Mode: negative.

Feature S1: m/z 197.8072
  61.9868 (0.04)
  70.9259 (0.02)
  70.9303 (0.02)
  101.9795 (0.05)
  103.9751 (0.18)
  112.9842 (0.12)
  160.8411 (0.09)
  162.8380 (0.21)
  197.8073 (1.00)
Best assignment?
Reads as inorganic or metal-containing ion. It comes off at 32.2 min. Energy setting: 21.5.

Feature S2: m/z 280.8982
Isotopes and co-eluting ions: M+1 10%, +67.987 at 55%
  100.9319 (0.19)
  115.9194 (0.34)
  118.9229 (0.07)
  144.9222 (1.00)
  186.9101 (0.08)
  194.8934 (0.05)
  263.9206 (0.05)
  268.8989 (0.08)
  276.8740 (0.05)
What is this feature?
Reads as inorganic or metal-containing ion. It comes off at 32.2 min. Energy setting: 21.5.

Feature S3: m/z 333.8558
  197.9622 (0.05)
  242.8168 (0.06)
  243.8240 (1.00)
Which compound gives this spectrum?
Reads as inorganic or metal-containing ion. This scan alone may not settle the call. It comes off at 32.2 min. Energy setting: 21.5.

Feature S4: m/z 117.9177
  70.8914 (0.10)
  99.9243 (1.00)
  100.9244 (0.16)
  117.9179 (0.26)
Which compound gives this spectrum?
Reads as inorganic or metal-containing ion. This scan alone may not settle the call. The spectrum may be mixed. It comes off at 32.2 min. Energy setting: 21.5.

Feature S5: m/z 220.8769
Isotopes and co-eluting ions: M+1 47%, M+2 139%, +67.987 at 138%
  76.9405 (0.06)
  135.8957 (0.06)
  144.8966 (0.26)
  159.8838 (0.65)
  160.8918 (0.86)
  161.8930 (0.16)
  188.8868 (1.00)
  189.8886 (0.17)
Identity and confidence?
Reads as inorganic or metal-containing ion. It comes off at 32.2 min. Energy setting: 21.5.

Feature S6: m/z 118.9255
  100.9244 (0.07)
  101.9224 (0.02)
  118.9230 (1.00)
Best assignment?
Reads as inorganic or metal-containing ion. This scan alone may not settle the call. The spectrum may be mixed. It comes off at 32.2 min. Energy setting: 21.5.

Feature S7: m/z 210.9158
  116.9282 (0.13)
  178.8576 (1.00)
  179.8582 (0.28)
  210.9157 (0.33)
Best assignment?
Reads as inorganic or metal-containing ion. The spectrum may be mixed. It comes off at 32.2 min. Energy setting: 21.5.

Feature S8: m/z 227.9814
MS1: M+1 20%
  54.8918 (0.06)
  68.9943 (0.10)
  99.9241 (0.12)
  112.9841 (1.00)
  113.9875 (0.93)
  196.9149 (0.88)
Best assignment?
Reads as inorganic or metal-containing ion. It comes off at 32.2 min. Energy setting: 21.5.

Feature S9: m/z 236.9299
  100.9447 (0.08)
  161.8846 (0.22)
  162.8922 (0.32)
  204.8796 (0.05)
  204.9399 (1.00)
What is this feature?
Reads as inorganic or metal-containing ion. It comes off at 32.2 min. Energy setting: 21.5.

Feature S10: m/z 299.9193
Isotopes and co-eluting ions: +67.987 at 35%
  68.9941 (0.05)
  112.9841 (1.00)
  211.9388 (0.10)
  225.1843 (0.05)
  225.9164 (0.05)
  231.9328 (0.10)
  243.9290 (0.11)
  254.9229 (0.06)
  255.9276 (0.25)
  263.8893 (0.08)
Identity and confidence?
Reads as inorganic or metal-containing ion. It comes off at 32.3 min. Energy setting: 21.5.

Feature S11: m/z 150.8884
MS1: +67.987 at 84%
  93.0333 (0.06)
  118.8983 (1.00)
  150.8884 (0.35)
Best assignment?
Reads as inorganic or metal-containing ion. This scan alone may not settle the call. It comes off at 32.3 min. Energy setting: 21.5.

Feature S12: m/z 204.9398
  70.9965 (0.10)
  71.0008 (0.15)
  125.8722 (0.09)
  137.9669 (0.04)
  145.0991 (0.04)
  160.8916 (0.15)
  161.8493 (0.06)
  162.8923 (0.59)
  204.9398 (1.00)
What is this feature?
Reads as inorganic or metal-containing ion. It comes off at 32.3 min. Energy setting: 21.5.

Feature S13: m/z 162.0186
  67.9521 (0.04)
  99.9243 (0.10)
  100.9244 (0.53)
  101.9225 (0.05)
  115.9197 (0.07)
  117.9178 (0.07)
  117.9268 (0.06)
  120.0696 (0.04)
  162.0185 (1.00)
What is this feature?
Reads as inorganic or metal-containing ion. The spectrum may be mixed. It comes off at 32.3 min. Energy setting: 21.5.

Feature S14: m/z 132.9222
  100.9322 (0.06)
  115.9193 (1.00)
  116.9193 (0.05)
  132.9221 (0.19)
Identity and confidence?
Reads as inorganic or metal-containing ion. This scan alone may not settle the call. It comes off at 32.3 min. Energy setting: 21.5.

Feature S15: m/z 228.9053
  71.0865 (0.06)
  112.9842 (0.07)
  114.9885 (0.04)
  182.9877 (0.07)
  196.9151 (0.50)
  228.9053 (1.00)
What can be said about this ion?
Reads as inorganic or metal-containing ion. It comes off at 32.3 min. Energy setting: 21.5.

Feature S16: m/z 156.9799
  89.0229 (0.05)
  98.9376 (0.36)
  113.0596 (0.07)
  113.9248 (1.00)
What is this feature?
Reads as inorganic or metal-containing ion. It comes off at 32.3 min. Energy setting: 21.5.

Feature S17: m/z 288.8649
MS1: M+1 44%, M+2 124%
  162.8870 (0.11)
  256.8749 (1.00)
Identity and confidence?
Reads as inorganic or metal-containing ion. It comes off at 32.3 min. Energy setting: 21.5.

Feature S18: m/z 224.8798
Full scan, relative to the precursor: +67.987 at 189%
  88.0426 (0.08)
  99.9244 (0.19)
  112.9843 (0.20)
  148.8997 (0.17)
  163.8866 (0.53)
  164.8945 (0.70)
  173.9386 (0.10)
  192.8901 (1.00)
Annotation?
Reads as inorganic or metal-containing ion. It comes off at 32.3 min. Energy setting: 21.5.

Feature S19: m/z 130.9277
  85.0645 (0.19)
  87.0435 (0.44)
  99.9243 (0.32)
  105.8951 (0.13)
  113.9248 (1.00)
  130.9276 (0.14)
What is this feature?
Reads as inorganic or metal-containing ion. The spectrum may be mixed. It comes off at 32.3 min. Energy setting: 21.5.

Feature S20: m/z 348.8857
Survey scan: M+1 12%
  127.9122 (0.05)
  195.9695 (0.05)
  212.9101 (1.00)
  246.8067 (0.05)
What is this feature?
Reads as inorganic or metal-containing ion. It comes off at 32.3 min. Energy setting: 21.5.

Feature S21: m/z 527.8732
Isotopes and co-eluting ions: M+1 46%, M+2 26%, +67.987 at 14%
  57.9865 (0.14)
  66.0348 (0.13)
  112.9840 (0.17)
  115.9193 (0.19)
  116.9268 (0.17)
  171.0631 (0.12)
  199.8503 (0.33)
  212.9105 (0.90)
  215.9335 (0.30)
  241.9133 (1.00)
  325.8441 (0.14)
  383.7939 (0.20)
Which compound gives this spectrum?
Reads as inorganic or metal-containing ion. It comes off at 32.3 min. Energy setting: 21.5.

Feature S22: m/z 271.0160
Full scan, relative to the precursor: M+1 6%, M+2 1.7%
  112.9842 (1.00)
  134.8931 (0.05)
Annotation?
Reads as inorganic or metal-containing ion. It comes off at 32.3 min. Energy setting: 21.5.

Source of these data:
Sample origin: Solanum lycopersicum
Mass spectrometer: Thermo Q Exactive Plus Orbitrap
Preparation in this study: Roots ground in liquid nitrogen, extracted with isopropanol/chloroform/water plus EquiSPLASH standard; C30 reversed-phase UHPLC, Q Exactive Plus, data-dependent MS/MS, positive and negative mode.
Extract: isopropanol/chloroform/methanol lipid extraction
Strain: Moneymaker
Material: roots
Method: C30 reversed phase, negative mode
Treatment: hypoxia (48 h waterlogging)
Data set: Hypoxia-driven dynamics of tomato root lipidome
